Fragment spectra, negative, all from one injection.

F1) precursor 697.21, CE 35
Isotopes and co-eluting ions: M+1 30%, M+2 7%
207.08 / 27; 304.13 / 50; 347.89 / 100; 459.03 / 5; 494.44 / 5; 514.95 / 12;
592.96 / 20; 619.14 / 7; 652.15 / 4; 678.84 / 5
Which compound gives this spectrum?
Best ion formula, uncertain: C32H37N6O8S2-. This ion alone may not settle the call. RT = 2.3 min

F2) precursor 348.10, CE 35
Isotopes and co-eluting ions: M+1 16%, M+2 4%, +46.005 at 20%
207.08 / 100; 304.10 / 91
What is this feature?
Best ion formula, uncertain: C16H18N3O4S-. A better scan would help confirm this. RT = 2.3 min

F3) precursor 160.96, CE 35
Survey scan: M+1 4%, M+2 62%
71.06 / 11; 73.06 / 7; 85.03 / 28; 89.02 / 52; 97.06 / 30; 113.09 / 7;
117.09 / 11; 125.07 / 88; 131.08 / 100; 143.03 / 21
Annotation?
Best ion formula, uncertain: C6H3Cl2O-. Possibly formed in the source. RT = 2.4 min

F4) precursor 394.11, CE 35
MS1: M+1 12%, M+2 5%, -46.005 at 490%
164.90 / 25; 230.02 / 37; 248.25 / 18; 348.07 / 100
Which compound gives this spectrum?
Best ion formula, uncertain: C17H20N3O6S-. This ion alone may not settle the call. RT = 2.4 min

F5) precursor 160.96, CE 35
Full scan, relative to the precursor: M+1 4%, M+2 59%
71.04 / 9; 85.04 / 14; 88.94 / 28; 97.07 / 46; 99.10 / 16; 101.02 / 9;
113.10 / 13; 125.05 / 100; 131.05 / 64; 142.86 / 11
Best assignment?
Best ion formula, uncertain: C6H3Cl2O-. Possibly formed in the source. RT = 2.4 min

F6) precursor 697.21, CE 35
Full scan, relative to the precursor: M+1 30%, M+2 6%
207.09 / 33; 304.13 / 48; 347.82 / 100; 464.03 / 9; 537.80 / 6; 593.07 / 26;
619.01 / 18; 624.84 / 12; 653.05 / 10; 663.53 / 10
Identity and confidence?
Best ion formula, uncertain: C32H37N6O8S2-. This ion alone may not settle the call. RT = 2.4 min

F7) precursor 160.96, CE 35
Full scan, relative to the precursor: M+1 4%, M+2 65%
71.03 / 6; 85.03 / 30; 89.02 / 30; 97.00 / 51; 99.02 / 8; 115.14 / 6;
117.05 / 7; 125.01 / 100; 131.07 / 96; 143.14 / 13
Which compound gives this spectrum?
Best ion formula, uncertain: C6H3Cl2O-. Possibly formed in the source. RT = 2.4 min

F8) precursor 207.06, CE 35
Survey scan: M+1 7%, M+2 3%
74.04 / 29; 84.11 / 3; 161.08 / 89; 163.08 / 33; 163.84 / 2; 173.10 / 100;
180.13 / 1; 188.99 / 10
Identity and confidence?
Best ion formula, uncertain: C10H11N2OS-. Possibly formed in the source. RT = 2.4 min

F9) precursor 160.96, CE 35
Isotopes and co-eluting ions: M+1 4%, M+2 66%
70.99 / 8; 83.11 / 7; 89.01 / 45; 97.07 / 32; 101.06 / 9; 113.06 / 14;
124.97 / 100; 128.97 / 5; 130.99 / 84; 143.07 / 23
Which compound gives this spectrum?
Best ion formula, uncertain: C6H3Cl2O-. Possibly formed in the source. RT = 2.4 min

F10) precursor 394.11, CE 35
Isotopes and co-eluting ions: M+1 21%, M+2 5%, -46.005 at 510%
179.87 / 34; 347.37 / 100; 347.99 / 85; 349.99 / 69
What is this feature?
Best ion formula, uncertain: C17H20N3O6S-. This ion alone may not settle the call. RT = 2.4 min

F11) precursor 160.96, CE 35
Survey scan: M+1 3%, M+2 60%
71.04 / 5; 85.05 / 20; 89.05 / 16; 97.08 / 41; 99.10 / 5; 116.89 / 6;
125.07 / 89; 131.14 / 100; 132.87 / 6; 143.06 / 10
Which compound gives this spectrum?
Best ion formula, uncertain: C6H3Cl2O-. Possibly formed in the source. RT = 2.5 min

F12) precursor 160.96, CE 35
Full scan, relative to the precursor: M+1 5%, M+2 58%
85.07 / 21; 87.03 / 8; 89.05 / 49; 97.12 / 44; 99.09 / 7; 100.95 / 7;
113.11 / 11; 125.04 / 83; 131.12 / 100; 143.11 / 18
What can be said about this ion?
Best ion formula, uncertain: C6H3Cl2O-. Possibly formed in the source. RT = 2.5 min

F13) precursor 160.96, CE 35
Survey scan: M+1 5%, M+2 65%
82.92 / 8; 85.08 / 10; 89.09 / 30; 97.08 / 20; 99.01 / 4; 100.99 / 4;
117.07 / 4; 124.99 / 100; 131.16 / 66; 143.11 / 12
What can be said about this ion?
Best ion formula, uncertain: C6H3Cl2O-. Possibly formed in the source. RT = 2.5 min

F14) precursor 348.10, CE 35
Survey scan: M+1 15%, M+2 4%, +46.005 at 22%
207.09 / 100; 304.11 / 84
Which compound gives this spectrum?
Best ion formula, uncertain: C16H18N3O4S-. A better scan would help confirm this. RT = 2.5 min

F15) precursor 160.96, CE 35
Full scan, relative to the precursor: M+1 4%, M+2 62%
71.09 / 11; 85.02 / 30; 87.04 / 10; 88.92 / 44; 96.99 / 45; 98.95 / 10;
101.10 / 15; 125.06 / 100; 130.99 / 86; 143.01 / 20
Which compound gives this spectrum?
Best ion formula, uncertain: C6H3Cl2O-. Possibly formed in the source. RT = 2.6 min

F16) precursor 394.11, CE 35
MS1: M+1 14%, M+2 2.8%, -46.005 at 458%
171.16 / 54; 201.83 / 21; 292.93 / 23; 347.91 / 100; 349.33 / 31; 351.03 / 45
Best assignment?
Best ion formula, uncertain: C17H20N3O6S-. This ion alone may not settle the call. RT = 2.6 min

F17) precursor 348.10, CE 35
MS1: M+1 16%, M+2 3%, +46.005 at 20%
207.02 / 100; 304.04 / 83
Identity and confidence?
[M-H]- of C16H19N3O4S; probably Ampicillin, CC1(C)SC2C(NC(=O)C(N)c3ccccc3)C(=O)N2C1C(=O)O or a near isomer. A better scan would help confirm this. RT = 2.6 min.
Candidates for C16H19N3O4S [M-H]-, with the chance of each: Ampicillin, CC1(C)SC2C(NC(=O)C(N)c3ccccc3)C(=O)N2C1C(=O)O 16%; Penicillin T, CC1(C)SC2C(NC(=O)Cc3ccc(N)cc3)C(=O)N2C1C(=O)O 3%; something else 81%

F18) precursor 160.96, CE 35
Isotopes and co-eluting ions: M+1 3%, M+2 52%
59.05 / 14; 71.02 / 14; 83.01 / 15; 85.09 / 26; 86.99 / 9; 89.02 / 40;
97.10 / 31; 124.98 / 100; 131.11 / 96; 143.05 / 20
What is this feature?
Best ion formula, uncertain: C6H3Cl2O-. Possibly formed in the source. RT = 2.6 min

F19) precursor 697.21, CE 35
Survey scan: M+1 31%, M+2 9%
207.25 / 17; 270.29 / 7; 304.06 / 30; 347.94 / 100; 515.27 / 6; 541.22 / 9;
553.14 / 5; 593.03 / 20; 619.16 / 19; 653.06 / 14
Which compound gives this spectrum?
[2M-H]- of C16H19N3O4S; a weak lead is Ampicillin, CC1(C)SC2C(NC(=O)C(N)c3ccccc3)C(=O)N2C1C(=O)O or something close to it. This ion alone may not settle the call. RT = 2.6 min

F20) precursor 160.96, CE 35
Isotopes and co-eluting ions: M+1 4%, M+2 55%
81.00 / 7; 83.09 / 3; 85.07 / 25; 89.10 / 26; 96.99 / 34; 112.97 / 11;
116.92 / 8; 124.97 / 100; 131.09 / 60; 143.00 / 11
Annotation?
Best ion formula, uncertain: C6H3Cl2O-. Possibly formed in the source. RT = 2.6 min

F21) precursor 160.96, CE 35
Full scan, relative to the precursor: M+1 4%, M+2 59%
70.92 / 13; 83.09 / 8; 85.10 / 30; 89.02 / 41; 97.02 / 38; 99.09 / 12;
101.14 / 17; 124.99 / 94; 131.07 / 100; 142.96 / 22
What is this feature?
Best ion formula, uncertain: C6H3Cl2O-. Possibly formed in the source. RT = 2.6 min

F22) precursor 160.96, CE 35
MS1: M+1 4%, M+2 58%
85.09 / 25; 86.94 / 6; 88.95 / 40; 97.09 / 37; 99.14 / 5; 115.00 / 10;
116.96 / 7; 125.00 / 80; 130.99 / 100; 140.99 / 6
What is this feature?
Best ion formula, uncertain: C6H3Cl2O-. Possibly formed in the source. RT = 2.7 min

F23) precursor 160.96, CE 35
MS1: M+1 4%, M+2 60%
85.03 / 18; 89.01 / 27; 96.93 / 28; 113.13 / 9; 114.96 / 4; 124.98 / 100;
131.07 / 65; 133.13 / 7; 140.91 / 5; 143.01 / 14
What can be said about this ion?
Best ion formula, uncertain: C6H3Cl2O-. Possibly formed in the source. RT = 2.7 min

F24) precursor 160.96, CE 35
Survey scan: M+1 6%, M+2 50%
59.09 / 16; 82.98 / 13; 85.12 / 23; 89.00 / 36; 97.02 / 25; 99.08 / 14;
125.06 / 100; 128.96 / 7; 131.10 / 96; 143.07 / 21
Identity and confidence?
Best ion formula, uncertain: C6H3Cl2O-. Possibly formed in the source. RT = 2.8 min

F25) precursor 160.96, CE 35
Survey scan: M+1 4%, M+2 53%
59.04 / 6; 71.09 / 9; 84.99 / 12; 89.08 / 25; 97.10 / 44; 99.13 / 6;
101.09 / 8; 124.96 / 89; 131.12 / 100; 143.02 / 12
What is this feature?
Best ion formula, uncertain: C6H3Cl2O-. Possibly formed in the source. RT = 2.8 min

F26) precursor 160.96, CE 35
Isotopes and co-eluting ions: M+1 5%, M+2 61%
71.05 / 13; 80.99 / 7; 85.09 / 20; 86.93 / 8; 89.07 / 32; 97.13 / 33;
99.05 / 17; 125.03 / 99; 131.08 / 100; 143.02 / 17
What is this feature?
Ion formula C6H3Cl2O-; adduct and structure open. Possibly formed in the source. RT = 2.8 min

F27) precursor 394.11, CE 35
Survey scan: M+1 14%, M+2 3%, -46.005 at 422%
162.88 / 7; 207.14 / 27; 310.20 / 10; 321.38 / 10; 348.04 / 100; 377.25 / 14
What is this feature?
Best ion formula, uncertain: C17H20N3O6S-. This ion alone may not settle the call. RT = 2.9 min

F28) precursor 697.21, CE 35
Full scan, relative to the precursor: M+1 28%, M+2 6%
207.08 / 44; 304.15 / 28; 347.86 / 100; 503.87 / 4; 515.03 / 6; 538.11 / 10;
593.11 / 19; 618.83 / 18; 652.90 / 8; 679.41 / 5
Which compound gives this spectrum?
Best ion formula, uncertain: C32H37N6O8S2-. This ion alone may not settle the call. RT = 2.9 min

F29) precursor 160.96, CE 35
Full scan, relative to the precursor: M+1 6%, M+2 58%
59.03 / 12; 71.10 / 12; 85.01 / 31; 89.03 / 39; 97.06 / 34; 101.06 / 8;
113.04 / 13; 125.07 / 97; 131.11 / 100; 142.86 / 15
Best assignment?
Ion formula C6H3Cl2O-; adduct and structure open. Possibly formed in the source. RT = 2.9 min

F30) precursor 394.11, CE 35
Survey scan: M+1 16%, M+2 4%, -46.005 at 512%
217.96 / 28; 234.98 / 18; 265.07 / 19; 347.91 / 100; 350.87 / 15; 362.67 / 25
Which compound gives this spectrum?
Best ion formula, uncertain: C17H20N3O6S-. This ion alone may not settle the call. RT = 2.9 min

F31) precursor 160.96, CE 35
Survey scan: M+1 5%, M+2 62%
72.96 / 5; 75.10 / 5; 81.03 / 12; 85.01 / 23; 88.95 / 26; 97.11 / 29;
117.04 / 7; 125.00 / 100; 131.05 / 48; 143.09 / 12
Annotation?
Best ion formula, uncertain: C6H3Cl2O-. Possibly formed in the source. RT = 2.9 min

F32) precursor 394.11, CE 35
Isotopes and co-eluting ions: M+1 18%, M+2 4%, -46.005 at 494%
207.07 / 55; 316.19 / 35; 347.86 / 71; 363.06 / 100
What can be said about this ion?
Best ion formula, uncertain: C17H20N3O6S-. This ion alone may not settle the call. RT = 3.0 min

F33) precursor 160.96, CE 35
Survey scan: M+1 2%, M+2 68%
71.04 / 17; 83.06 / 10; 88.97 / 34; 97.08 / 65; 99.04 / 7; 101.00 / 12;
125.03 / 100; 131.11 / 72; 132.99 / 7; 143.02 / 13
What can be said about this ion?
Best ion formula, uncertain: C6H3Cl2O-. Possibly formed in the source. RT = 3.0 min

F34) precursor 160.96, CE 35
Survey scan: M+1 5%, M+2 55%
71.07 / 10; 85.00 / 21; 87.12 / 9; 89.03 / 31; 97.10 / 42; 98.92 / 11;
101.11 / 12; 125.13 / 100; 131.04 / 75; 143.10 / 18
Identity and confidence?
Best ion formula, uncertain: C6H3Cl2O-. Possibly formed in the source. RT = 3.0 min

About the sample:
Listed for the study as a whole: Jatropha curcas, blank sample
Acquired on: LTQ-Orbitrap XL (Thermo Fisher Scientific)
Sample: tissue: fruit; organism: Jatropha curcas; isolate: KDRI2022_SE15_JC0004; dev stage: stage 4
Project: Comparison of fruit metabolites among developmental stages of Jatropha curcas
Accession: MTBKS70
